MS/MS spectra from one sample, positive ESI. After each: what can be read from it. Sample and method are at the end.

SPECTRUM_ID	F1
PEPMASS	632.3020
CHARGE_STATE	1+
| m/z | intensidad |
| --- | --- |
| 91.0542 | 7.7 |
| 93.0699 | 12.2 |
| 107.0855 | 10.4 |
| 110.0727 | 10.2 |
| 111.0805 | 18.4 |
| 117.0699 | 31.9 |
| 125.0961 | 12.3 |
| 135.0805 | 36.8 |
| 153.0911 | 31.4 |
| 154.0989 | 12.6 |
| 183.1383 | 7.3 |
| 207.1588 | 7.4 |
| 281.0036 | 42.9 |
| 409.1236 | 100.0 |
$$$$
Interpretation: Fragments with one fitting formula: 153.0911 C9H13O2+, 135.0805 C9H11O+, 125.0961 C8H13O+, 117.0699 C9H9+, 111.0805 C7H11O+, 107.0855 C8H11+, 93.0699 C7H9+, 91.0542 C7H7+. Formula: undetermined. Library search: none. Retention time: 711 s.

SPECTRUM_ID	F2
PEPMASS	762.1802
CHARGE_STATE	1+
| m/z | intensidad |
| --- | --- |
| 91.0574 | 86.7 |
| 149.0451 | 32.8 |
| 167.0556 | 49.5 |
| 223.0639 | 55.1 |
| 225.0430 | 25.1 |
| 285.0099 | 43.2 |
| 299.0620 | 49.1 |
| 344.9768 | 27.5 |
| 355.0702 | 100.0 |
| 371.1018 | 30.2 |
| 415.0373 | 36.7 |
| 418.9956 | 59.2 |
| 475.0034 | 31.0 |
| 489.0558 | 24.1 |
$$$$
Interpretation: Reads as siloxane background ion. Confidence 0.95. Retention time: 733 s.

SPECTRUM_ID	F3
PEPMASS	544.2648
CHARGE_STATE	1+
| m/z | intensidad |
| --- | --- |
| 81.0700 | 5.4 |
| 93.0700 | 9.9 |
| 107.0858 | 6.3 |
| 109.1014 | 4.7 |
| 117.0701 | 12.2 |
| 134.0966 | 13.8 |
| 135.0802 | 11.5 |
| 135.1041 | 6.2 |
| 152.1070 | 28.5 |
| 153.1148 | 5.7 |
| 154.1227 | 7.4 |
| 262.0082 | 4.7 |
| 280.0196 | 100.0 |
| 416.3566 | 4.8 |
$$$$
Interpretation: Fragments with one fitting formula: 154.1227 C9H16NO+, 152.1070 C9H14NO+, 135.0802 C9H11O+, 134.0966 C9H12N+, 117.0701 C9H9+, 107.0858 C8H11+, 93.0700 C7H9+, 81.0700 C6H9+. Ranked ion formulas (unconfirmed): C28H38N3O8+ 0.19. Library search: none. Retention time: 731 s.

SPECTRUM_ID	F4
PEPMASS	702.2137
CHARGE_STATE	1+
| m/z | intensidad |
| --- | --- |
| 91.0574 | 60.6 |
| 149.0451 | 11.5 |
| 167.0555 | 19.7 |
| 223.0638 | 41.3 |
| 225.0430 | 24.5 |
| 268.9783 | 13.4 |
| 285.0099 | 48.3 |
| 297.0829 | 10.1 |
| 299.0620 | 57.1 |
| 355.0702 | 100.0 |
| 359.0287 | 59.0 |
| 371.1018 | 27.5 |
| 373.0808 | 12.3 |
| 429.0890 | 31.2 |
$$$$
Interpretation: Reads as siloxane background ion. Confidence 0.95. Retention time: 728 s.

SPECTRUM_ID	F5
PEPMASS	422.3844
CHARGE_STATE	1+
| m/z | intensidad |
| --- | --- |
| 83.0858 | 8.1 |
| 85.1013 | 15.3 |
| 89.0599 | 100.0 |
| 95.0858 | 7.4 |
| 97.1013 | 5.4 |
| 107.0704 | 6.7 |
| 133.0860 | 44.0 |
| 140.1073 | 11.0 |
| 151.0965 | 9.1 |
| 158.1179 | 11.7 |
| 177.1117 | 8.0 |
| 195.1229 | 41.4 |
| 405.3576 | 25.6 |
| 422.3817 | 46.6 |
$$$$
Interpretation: Tentatively 2-[2-[2-(2-pentadecoxyethoxy)ethoxy]ethoxy]ethanol, CCCCCCCCCCCCCCCOCCOCCOCCOCCO or a related isomer (C23H48O5, [M+NH4]+). Class: Organooxygen compounds. Confidence 0.56. Retention time: 703 s.
Annotated peaks: 422.3817 C23H52NO5+ precursor; 405.3576 C23H49O5+ (NH3 lost); 195.1229 C8H19O5+; 158.1179 C8H16NO2+; 151.0965 C6H15O4+; 107.0704 C4H11O3+; 97.1013 C7H13+; 95.0858 C7H11+; 85.1013 C6H13+; 83.0858 C6H11+
Structure candidates for C23H48O5 [M+NH4]+, most likely first: 2-[2-[2-(2-pentadecoxyethoxy)ethoxy]ethoxy]ethanol, CCCCCCCCCCCCCCCOCCOCCOCCOCCO: 0.56; something else: 0.44

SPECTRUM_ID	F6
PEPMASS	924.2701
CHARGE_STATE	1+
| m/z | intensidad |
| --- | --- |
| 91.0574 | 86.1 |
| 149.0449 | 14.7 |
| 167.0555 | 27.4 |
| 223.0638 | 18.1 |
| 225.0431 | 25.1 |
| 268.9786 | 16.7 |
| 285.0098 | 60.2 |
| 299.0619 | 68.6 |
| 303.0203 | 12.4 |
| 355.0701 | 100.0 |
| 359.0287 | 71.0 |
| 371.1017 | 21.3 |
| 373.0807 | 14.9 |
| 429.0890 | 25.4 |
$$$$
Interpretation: Reads as siloxane background ion. Confidence 0.95. Retention time: 709 s.

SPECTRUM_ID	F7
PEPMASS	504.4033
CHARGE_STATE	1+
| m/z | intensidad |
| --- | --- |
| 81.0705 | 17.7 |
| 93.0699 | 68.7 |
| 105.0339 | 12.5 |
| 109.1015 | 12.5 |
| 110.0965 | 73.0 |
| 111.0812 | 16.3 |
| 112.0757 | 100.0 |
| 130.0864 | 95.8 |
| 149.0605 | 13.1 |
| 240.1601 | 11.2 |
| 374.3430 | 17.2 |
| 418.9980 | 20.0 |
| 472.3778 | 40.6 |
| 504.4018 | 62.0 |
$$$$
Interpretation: Mass differences fit CH4O to 472.3778. Fragments with one fitting formula: 130.0864 C6H12NO2+, 112.0757 C6H10NO+, 110.0965 C7H12N+, 109.1015 C8H13+, 93.0699 C7H9+. Ranked ion formulas (unconfirmed): C31H54NO4+ 0.32. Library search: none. Retention time: 701 s.

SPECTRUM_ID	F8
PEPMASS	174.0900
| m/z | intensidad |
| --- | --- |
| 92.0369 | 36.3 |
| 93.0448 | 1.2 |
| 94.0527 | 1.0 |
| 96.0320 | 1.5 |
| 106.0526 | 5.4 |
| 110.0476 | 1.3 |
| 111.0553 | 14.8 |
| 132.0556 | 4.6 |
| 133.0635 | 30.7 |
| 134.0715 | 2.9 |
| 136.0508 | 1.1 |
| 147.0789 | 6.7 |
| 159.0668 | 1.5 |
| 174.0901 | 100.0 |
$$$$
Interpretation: Mass differences fit HCN to 147.0789. Fragments with one fitting formula: 134.0715 C7H8N3+, 132.0556 C7H6N3+. Formula: undetermined. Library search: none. Retention time: 742 s.

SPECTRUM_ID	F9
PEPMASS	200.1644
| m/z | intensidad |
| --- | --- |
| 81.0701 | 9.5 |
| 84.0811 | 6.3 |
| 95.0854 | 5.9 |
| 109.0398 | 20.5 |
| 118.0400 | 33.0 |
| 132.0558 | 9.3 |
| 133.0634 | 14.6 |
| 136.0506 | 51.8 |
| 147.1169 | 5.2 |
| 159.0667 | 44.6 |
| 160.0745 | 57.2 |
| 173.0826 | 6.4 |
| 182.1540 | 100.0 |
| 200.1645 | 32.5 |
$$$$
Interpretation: Ion C11H22NO2+, likely [M+H]+ of C11H21NO2; structure open. Some main peaks are unassigned, so the spectrum may be mixed. Retention time: 712 s.

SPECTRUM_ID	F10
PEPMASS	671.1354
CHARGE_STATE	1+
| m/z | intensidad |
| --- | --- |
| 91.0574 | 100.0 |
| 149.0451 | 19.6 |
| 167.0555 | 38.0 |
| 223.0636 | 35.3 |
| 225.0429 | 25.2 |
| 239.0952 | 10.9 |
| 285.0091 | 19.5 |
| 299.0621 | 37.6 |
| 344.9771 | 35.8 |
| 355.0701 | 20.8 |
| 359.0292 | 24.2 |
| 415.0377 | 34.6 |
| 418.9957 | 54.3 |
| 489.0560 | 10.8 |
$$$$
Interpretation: Reads as siloxane background ion. Confidence 0.95. Retention time: 704 s.

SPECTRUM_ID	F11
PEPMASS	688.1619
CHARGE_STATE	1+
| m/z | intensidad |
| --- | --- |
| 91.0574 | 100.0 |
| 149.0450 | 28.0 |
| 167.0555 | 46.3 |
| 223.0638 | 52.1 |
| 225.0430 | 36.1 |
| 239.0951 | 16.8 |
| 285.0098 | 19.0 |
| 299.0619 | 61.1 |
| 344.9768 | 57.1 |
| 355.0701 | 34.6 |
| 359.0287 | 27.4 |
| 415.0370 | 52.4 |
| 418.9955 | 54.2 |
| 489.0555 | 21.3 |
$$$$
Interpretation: Reads as siloxane background ion. Confidence 0.95. Retention time: 703 s.

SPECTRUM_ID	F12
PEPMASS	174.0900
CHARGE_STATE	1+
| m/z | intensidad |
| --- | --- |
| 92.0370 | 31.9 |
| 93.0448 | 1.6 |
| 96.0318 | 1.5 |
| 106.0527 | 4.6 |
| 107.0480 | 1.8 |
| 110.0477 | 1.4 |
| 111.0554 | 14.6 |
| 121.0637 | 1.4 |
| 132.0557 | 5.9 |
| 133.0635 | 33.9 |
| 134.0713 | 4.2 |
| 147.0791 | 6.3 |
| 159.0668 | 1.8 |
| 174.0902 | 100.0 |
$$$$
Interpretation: Mass differences fit HCN to 147.0791. Fragments with one fitting formula: 159.0668 C8H7N4+, 134.0713 C7H8N3+, 132.0557 C7H6N3+. Formula: undetermined. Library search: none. Retention time: 717 s.

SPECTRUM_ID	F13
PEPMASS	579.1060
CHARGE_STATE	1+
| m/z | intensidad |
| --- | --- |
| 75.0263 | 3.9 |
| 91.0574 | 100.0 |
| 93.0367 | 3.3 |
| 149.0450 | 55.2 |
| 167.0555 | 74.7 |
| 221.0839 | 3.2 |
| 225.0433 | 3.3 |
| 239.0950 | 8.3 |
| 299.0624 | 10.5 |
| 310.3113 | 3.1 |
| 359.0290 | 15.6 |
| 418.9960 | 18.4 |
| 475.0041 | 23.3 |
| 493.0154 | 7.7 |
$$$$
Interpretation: Reads as siloxane background ion. Confidence 0.95. Retention time: 735 s.

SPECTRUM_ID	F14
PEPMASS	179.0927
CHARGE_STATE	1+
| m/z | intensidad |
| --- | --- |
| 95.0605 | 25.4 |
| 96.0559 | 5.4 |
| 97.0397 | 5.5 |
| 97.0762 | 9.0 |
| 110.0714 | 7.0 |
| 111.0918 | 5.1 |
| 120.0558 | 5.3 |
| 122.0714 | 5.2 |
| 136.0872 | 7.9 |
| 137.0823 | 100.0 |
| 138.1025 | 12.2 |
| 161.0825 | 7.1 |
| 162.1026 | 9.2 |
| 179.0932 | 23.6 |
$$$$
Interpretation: Ion C8H11N4O+, likely [M+H]+ of C8H10N4O; structure open. Confidence 0.82. Retention time: 728 s.
Annotated peaks: 179.0932 C8H11N4O+ precursor; 161.0825 C8H9N4+ (H2O lost); 137.0823 C6H9N4+ (C2H2O lost); 136.0872 C7H10N3+ (HNCO lost); 122.0714 C6H8N3+ (C2H3NO lost); 120.0558 C6H6N3+ (C2H5NO lost); 111.0918 C6H11N2+ (C2N2O lost); 110.0714 C5H8N3+ (C3H3NO lost); 97.0762 C5H9N2+ (C3H2N2O lost); 97.0397 C4H5N2O+ (C4H6N2 lost); 96.0559 C4H6N3+ (C4H5NO lost); 95.0605 C5H7N2+ (C3H4N2O lost)

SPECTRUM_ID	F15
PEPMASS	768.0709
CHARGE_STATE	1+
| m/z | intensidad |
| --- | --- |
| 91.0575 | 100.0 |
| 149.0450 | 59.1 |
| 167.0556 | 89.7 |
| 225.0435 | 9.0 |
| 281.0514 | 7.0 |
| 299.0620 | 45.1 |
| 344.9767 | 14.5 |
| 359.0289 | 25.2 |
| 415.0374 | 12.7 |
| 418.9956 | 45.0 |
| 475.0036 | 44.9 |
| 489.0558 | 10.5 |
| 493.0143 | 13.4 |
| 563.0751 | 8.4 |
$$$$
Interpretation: Reads as siloxane background ion. Confidence 0.95. Retention time: 708 s.

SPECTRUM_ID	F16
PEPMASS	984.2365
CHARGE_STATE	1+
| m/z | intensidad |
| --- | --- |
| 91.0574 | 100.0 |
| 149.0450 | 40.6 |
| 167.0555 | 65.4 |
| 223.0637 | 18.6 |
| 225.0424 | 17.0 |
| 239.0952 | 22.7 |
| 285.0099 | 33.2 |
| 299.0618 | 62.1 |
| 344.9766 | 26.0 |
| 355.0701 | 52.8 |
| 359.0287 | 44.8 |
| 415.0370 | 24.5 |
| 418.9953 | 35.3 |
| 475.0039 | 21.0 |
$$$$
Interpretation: Reads as siloxane background ion. Confidence 0.95. Retention time: 725 s.

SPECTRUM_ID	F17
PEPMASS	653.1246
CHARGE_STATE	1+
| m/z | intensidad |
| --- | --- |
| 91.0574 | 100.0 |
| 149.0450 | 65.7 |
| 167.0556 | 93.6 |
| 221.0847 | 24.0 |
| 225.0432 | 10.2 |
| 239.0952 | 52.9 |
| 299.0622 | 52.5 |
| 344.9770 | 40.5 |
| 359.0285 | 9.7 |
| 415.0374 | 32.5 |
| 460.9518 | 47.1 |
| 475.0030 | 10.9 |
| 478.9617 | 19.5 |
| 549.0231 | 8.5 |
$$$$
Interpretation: Reads as siloxane background ion. Confidence 0.95. Retention time: 703 s.

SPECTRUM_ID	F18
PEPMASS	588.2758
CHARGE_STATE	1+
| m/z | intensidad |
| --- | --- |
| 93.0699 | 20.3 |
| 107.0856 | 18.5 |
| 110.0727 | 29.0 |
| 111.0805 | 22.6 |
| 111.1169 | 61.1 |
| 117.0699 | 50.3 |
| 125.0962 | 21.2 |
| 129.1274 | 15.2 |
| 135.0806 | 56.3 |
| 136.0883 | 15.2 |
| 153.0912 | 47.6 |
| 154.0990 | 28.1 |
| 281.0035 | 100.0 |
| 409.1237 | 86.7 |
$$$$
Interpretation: Fragments with one fitting formula: 153.0912 C9H13O2+, 135.0806 C9H11O+, 129.1274 C8H17O+, 125.0962 C8H13O+, 117.0699 C9H9+, 111.1169 C8H15+, 111.0805 C7H11O+, 107.0856 C8H11+, 93.0699 C7H9+. Formula: undetermined. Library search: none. Retention time: 714 s.

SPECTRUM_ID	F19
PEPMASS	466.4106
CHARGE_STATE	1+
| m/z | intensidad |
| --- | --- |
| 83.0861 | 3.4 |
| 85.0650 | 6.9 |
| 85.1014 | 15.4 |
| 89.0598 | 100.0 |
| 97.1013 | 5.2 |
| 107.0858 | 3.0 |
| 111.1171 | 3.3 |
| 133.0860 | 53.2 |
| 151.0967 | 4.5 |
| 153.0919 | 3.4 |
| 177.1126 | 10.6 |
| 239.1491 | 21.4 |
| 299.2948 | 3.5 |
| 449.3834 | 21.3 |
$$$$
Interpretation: Tentatively CCCCCCCCCCCCCCCOCCOCCOCCOCCOCCO or a related isomer (C25H52O6, [M+NH4]+). Confidence 0.52. Retention time: 702 s.
Annotated peaks: 449.3834 C25H53O6+ (NH3 lost); 239.1491 C10H23O6+; 151.0967 C6H15O4+; 97.1013 C7H13+; 85.1014 C6H13+; 85.0650 C5H9O+
Structure candidates for C25H52O6 [M+NH4]+, most likely first: CCCCCCCCCCCCCCCOCCOCCOCCOCCOCCO: 0.52; something else: 0.48

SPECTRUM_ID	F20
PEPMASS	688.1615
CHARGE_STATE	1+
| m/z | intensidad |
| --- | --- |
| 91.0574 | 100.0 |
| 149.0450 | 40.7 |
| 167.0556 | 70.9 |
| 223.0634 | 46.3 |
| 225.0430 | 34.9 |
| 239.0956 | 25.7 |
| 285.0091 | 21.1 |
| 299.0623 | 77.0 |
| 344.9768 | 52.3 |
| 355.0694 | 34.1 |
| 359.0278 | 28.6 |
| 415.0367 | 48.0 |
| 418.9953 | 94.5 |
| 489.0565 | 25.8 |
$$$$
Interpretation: Reads as siloxane background ion. Confidence 0.95. Retention time: 723 s.

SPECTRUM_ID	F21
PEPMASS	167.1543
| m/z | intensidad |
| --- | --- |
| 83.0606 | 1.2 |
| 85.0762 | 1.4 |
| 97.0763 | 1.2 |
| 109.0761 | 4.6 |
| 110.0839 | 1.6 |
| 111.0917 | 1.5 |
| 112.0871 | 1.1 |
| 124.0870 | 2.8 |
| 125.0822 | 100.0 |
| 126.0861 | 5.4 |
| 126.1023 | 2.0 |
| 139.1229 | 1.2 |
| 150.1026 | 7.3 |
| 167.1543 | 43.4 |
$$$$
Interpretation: Formula: undetermined. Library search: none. Retention time: 716 s.

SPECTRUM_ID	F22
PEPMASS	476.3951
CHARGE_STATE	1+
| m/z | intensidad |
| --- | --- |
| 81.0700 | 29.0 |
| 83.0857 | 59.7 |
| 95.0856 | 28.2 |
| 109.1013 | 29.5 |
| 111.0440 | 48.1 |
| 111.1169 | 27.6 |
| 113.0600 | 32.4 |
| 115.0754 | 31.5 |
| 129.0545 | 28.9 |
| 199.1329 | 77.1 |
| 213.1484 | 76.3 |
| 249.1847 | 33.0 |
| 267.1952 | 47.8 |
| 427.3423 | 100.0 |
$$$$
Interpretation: Tentative composition C26H54NO6+. Confidence 0.75. Retention time: 705 s.
Annotated peaks: 427.3423 C25H47O5+ (CH7NO lost); 249.1847 C16H25O2+; 213.1484 C12H21O3+; 199.1329 C11H19O3+; 129.0545 C6H9O3+; 115.0754 C6H11O2+; 113.0600 C6H9O2+; 111.1169 C8H15+; 111.0440 C6H7O2+; 109.1013 C8H13+; 95.0856 C7H11+; 83.0857 C6H11+; 81.0700 C6H9+

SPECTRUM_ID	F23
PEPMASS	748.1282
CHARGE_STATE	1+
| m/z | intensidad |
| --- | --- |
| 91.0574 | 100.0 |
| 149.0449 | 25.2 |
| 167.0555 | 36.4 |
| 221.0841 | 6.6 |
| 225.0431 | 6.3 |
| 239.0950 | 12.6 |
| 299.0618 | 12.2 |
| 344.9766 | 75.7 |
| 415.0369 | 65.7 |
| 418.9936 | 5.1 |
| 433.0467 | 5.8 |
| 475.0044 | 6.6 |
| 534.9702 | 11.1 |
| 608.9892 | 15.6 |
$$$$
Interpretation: Reads as siloxane background ion. Confidence 0.95. Retention time: 718 s.

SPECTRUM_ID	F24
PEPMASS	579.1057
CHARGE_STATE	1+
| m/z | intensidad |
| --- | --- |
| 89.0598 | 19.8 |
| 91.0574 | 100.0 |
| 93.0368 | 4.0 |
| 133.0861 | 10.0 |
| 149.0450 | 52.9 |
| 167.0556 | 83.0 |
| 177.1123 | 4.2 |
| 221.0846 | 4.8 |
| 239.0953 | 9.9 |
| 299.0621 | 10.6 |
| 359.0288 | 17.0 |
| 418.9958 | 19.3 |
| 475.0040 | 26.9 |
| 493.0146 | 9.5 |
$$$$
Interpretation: Reads as siloxane background ion. Confidence 0.95. Retention time: 706 s.

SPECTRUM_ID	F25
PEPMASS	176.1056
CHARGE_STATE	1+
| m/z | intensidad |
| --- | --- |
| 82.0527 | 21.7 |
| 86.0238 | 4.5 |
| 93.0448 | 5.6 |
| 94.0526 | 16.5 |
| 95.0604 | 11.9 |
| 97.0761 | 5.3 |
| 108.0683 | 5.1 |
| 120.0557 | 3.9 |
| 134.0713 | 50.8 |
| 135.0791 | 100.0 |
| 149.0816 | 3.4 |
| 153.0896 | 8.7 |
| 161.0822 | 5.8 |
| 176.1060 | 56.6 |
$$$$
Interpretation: Fragments with one fitting formula: 161.0822 C8H9N4+, 134.0713 C7H8N3+. Formula: undetermined. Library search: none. Retention time: 711 s.

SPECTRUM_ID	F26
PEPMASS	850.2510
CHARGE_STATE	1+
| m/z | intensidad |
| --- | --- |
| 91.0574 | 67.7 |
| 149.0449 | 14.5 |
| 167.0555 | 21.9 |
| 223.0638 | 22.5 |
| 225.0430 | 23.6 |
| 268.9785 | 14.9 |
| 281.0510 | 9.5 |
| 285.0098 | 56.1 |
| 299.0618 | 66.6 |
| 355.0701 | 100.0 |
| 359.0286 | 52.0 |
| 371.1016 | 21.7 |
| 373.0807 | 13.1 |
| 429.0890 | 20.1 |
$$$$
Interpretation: Reads as siloxane background ion. Confidence 0.95. Retention time: 717 s.

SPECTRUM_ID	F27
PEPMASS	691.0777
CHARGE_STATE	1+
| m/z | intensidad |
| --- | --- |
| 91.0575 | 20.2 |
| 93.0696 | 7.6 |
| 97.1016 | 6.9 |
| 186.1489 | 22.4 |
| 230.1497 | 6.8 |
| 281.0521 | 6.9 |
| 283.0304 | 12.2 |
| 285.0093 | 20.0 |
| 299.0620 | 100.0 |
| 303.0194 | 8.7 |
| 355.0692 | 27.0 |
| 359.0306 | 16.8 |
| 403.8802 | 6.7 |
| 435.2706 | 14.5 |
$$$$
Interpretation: Reads as siloxane background ion. Confidence 0.95. Retention time: 700 s.

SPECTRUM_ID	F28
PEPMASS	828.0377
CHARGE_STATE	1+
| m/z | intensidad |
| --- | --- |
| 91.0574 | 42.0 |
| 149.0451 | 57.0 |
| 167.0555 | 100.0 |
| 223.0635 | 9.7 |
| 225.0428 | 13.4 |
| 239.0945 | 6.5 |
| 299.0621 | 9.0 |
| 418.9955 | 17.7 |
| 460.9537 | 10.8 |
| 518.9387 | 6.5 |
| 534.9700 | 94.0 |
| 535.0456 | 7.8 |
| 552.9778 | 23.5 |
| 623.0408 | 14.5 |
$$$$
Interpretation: Reads as siloxane background ion. Confidence 0.95. Retention time: 708 s.

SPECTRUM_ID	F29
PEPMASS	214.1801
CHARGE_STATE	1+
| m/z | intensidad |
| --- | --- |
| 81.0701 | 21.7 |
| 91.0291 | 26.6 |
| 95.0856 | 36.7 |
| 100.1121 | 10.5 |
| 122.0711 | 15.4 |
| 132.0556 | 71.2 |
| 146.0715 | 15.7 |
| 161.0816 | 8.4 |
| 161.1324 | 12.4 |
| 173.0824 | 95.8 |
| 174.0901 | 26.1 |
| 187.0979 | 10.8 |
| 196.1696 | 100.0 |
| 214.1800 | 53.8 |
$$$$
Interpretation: Tentative composition C12H24NO2+. The call may need more than this one scan. Retention time: 725 s.

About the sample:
Source given for the study: environmental samples
Acquired on: Q Exactive
Preparation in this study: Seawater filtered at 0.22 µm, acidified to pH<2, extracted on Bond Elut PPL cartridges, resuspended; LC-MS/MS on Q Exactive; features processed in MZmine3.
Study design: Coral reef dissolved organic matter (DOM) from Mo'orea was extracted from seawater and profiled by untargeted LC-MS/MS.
Setting: coral reef, Mo'orea
Material: seawater DOM (PPL extract)
Method: Q Exactive LC-MS/MS, PPL extract
Dataset: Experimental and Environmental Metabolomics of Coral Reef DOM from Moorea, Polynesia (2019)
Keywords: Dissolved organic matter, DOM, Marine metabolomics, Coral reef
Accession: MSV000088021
